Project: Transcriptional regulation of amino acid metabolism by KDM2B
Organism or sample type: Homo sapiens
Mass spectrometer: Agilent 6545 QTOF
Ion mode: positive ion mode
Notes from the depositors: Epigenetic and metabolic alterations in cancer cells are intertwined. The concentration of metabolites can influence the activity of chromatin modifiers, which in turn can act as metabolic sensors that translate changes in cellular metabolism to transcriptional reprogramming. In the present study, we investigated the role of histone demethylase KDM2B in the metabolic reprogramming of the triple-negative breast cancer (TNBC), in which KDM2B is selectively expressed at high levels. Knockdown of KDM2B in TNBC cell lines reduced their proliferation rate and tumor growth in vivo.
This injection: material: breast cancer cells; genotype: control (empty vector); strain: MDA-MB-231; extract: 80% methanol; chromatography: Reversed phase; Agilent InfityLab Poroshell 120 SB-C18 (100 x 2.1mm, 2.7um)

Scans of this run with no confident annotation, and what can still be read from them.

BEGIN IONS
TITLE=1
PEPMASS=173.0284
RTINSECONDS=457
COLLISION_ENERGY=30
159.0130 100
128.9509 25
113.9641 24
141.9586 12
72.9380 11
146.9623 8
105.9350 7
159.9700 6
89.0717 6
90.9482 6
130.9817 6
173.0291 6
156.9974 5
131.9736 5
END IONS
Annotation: Reads as inorganic or metal-containing ion. Confidence 0.80.

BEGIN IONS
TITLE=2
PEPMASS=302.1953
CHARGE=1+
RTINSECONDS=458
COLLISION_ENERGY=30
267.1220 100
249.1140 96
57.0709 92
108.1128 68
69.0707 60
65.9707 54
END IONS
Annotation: Tentative composition C15H28NO5+. Much of the strong signal is not assigned to this ion.

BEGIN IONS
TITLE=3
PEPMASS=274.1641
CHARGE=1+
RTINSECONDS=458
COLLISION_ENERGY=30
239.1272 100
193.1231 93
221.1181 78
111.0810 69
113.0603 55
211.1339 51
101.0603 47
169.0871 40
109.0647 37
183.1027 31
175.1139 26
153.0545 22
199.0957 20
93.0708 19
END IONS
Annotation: C13H24NO5+; most likely C13H20O5 as [M+NH4]+. No structure assigned. Confidence 0.93.
Assigned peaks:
93.0708 C7H9+
101.0603 C5H9O2+
109.0647 C7H9O+
111.0810 C7H11O+
113.0603 C6H9O2+
169.0871 C9H13O3+
183.1027 C10H15O3+
193.1231 C12H17O2+
211.1339 C12H19O3+
221.1181 C13H17O3+

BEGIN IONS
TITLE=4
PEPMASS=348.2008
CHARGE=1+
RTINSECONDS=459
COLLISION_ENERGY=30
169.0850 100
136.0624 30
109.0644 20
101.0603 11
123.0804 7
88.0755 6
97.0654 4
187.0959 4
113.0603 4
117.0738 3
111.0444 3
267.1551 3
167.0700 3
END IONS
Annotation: The ion is C16H30NO7+. A better scan would help confirm this.

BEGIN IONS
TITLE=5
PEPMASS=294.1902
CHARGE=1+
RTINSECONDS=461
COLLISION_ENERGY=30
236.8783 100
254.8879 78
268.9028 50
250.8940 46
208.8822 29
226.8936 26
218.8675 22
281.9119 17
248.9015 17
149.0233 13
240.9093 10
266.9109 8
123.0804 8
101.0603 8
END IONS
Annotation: Reads as inorganic or metal-containing ion. Confidence 0.80.

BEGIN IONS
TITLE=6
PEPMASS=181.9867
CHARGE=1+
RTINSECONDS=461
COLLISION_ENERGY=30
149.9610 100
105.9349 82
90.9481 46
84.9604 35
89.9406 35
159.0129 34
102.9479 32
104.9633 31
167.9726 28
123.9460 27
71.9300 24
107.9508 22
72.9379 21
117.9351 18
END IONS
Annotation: Reads as inorganic or metal-containing ion. Confidence 0.80.

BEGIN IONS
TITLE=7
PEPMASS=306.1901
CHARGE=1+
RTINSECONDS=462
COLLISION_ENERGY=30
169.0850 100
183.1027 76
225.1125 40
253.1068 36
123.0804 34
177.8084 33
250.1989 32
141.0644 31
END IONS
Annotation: Tentative composition C14H28NO6+. This ion alone may not settle the call. Much of the strong signal is not assigned to this ion.

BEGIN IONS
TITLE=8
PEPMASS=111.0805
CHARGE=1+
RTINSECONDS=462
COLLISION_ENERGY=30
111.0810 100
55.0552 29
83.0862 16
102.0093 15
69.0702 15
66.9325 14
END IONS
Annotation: Tentative composition C7H11O+. Confidence 0.73.
Possible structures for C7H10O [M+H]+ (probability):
4-methylcyclopent-2-ene-1-carbaldehyde, CC1C=CC(C=O)C1 (26%)
1-(1,2-dimethylcycloprop-2-en-1-yl)ethanone, CC(=O)C1(C)C=C1C (5%)
2,3-dimethylcyclobut-2-ene-1-carbaldehyde, CC1=C(C)C(C=O)C1 (4%)
not listed (65%)
Assigned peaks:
55.0552 C4H7+
69.0702 C5H9+
83.0862 C6H11+
111.0810 precursor
